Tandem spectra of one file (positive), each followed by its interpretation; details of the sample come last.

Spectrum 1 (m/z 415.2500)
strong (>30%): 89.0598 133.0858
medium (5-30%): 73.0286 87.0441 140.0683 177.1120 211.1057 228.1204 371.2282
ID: By mass alone: 89.0598 C4H9O2+, 87.0441 C4H7O2+, 73.0286 C3H5O2+. Often a marker: 89.0598 (polyethylene glycol unit); isomers are possible. No formula scored well. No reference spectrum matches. tR 0.6 min.

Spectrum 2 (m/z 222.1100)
strong (>30%): 73.0287 [C3H5O2+ (loss of C9H11NO)] 89.0598 178.1228 [C11H16NO+ (loss of CO2)] 222.1124 [C12H16NO3+ precursor]
medium (5-30%): 58.0656 [C3H8N+ (loss of C9H8O3)] 90.9766 103.0392 [C4H7O3+ (loss of C8H9N)] 119.0492 [C8H7O+ (loss of C4H9NO2)] 133.0859 149.0123
ID: Likely formula C12H15NO3 ([M+H]+, ion C12H16NO3+). Estimated probability 0.85. tR 0.6 min.

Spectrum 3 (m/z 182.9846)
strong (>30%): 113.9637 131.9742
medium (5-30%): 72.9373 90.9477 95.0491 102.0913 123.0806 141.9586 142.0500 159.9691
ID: Likely inorganic or metal-containing ion. Estimated probability 0.80. tR 0.6 min.

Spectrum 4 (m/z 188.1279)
strong (>30%): 55.9349 81.0700 [C6H9+ (loss of C3H9NO3)] 90.9478 113.9637 123.0804 [C8H11O+ (loss of CH7NO2)] 125.0598 [C7H9O2+ (loss of C2H9NO)] 163.9402 164.9846 188.1289 [C9H18NO3+ precursor]
medium (5-30%): 128.9508
ID: Likely formula C9H14O3 ([M+NH4]+, ion C9H18NO3+). Estimated probability 0.96. tR 0.7 min.

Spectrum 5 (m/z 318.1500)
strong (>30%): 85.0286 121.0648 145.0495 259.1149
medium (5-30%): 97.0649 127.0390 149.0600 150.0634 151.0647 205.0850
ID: By mass alone: 85.0286 C4H5O2+. No formula scored well. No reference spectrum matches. tR 0.7 min.

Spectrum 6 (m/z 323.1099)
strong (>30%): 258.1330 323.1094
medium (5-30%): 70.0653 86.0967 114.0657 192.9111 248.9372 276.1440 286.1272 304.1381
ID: By mass alone: 114.0657 C4H8N3O+, 86.0967 C5H12N+, 70.0653 C4H8N+. Often a marker: 86.0967 (leucine or isoleucine immonium), 70.0653 (proline immonium); isomers are possible. No formula scored well. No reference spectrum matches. tR 0.7 min.

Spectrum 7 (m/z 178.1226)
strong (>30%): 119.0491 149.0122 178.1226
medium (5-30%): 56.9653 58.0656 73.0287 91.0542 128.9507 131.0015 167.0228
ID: [M]+ of C11H16NO; a weak lead is trimethyl(phenacyl)azanium, C[N+](C)(C)CC(=O)c1ccccc1 or something close to it. tR 0.7 min.

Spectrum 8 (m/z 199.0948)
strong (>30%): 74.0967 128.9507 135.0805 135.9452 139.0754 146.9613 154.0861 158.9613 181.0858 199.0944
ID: No formula scored well. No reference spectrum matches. tR 0.7 min.

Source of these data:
Sample origin: Homo sapiens
Mass spectrometer: Q Exactive
Study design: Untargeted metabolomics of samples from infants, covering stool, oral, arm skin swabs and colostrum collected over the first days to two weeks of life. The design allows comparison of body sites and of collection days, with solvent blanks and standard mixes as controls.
Time: day 2
Method: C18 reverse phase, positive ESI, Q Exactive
Material: feces
Extract: ethanol-water (9:1)
